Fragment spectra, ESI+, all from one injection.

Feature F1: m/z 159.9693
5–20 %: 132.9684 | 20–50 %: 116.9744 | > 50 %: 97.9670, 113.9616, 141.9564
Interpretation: Reads as inorganic or metal-containing ion. A better scan would help confirm this. Retention 265 s.

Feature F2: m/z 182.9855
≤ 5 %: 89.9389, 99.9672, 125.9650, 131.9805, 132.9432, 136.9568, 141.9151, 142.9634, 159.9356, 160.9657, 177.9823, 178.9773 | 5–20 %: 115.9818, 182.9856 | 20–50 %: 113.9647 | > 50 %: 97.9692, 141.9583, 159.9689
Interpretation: Reads as inorganic or metal-containing ion. Retention 257 s.

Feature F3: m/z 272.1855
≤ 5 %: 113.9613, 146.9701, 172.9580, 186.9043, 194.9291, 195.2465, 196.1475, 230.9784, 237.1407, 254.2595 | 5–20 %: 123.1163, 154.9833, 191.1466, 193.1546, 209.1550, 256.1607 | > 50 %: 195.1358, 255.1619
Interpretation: Ion formula probably C14H26NO4+. A better scan would help confirm this. Retention 267 s.

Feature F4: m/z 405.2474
5–20 %: 99.0440 [C5H7O2+], 99.0791, 210.0230, 218.9826, 221.1105, 276.1915 [C12H26N3O4+], 305.8625, 314.9811, 318.7969, 329.1907 [C13H25N6O4+ loss of C3H8O2], 358.2015, 403.1415 | 20–50 %: 207.0981, 253.1359, 283.1512 [C13H21N3O4+•], 373.2225 | > 50 %: 177.0869 [C6H13N2O4+], 297.1738
Interpretation: Ion formula probably C16H33N6O6+. A better scan would help confirm this. Retention 256 s.
Possible structures for C16H32N6O6 [M+H]+ (probability): CCOCN(COC)c1nc(N(COC)COC)nc(N(COC)COC)n1 (29%); not listed (71%)

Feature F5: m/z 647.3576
5–20 %: 173.9927, 178.0894, 208.0936, 253.1372, 285.1625, 315.2528, 553.2928 [C21H37N12O6+ loss of C3H10O3], 583.3118, 620.5936 | 20–50 %: 239.1190 [C15H15N2O+], 269.1369, 284.1562, 301.1627, 316.1759 | > 50 %: 177.0866 [C6H13N2O4+], 207.0982, 283.1526, 315.1781
Interpretation: Tentatively COCN(COC)c1nc(NCOCNc2nc(N(COC)COC)nc(N(COC)COC)n2)nc(N(COC)COC)n1 (C24H46N12O9, [M+H]+). Retention 271 s.
Possible structures for C24H46N12O9 [M+H]+ (probability): COCN(COC)c1nc(NCOCNc2nc(N(COC)COC)nc(N(COC)COC)n2)nc(N(COC)COC)n1 (53%); not listed (47%)

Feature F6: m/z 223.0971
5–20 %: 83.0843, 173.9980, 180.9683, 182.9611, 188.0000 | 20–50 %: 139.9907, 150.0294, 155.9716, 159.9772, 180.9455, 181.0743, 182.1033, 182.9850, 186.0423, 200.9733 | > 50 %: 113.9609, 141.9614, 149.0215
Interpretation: The ion is C12H15O4+. A better scan would help confirm this. Some main peaks are unassigned, so the spectrum may be mixed. Retention 252 s.

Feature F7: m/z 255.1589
≤ 5 %: 150.1358, 151.1499, 167.1427, 175.1474, 177.1266 [C12H17O+ loss of C2H6O3], 193.1590, 193.1885, 197.1516, 199.0988, 233.0949, 237.1487, 237.1880 | 5–20 %: 109.0991, 139.0748 [C8H11O2+], 191.1450, 196.1398 | > 50 %: 195.1381 [C12H19O2+ loss of C2H4O2], 255.1607 [C14H23O4+ precursor]
Interpretation: Likely formula C14H22O4 ([M+H]+, ion C14H23O4+). A better scan would help confirm this. Retention 267 s.

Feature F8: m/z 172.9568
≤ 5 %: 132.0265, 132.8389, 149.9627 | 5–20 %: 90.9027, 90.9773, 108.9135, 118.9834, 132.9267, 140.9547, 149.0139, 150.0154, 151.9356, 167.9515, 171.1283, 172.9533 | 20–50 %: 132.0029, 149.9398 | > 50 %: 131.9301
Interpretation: Reads as inorganic or metal-containing ion. Retention 271 s.

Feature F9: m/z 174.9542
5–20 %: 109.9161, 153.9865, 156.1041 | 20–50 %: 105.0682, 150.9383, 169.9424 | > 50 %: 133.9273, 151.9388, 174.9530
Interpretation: Reads as inorganic or metal-containing ion. A better scan would help confirm this. Retention 260 s.

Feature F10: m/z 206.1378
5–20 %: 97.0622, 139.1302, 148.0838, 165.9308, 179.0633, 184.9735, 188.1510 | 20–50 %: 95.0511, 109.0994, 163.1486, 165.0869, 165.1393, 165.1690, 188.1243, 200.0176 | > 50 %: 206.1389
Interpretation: Ion formula probably C9H20NO4+. A better scan would help confirm this. Some main peaks are unassigned, so the spectrum may be mixed. Retention 251 s.

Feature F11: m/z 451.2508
≤ 5 %: 301.1618, 302.1643, 359.2819, 361.2279, 378.2144 | 5–20 %: 178.0919, 208.1009, 253.1378, 284.1557, 313.1621 [C11H25N2O8+], 329.1949, 360.2088, 377.2170, 389.2125 [C15H29N6O6+ loss of C2H6O2] | > 50 %: 177.0884 [C7H9N6+], 207.0990 [C8H11N6O+], 283.1522, 359.2046 [C14H27N6O5+ loss of C3H8O3]
Interpretation: Ion formula probably C17H35N6O8+. Retention 250 s.
Possible structures for C17H34N6O8 [M+H]+ (probability): COCOCN(COC)c1nc(N(COC)COC)nc(N(COC)COCOC)n1 (17%); not listed (83%)

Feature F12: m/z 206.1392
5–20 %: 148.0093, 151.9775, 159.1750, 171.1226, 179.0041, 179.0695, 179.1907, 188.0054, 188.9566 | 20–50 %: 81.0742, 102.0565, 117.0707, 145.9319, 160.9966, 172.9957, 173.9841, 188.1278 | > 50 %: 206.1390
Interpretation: Likely formula C9H19NO4 ([M+H]+, ion C9H20NO4+). Some main peaks are unassigned, so the spectrum may be mixed. Retention 274 s.

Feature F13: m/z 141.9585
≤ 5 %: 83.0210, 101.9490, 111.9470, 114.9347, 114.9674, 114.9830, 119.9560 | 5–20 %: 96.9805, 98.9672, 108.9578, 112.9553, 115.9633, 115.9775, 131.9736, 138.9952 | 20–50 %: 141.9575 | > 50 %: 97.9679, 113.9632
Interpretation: Reads as inorganic or metal-containing ion. Retention 262 s.

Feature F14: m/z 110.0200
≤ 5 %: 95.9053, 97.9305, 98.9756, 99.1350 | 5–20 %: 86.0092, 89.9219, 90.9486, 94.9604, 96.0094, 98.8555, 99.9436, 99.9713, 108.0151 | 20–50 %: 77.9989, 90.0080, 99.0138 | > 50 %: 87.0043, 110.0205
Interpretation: Reads as magnesium adduct ion (MgC2H7O2Na+). A better scan would help confirm this. Retention 257 s.

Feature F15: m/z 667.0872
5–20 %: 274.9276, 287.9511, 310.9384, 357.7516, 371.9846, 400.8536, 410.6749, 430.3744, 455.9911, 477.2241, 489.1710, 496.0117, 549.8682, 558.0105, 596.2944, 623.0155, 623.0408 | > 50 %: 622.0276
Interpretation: Losses from the precursor: C2H7N to 622.0276. No formula scored well. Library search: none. Retention 250 s.

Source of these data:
Source: Homo sapiens
Acquired on: maXis
Study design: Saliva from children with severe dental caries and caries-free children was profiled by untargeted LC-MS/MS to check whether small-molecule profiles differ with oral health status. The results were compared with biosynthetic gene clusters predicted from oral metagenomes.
Clinical group: severe dental caries
Method: C18 reverse phase, ESI positive, maXis
Material: saliva
Extract: methanol-water (4:1)
Dentition stage: Mixed
Title: Children Saliva
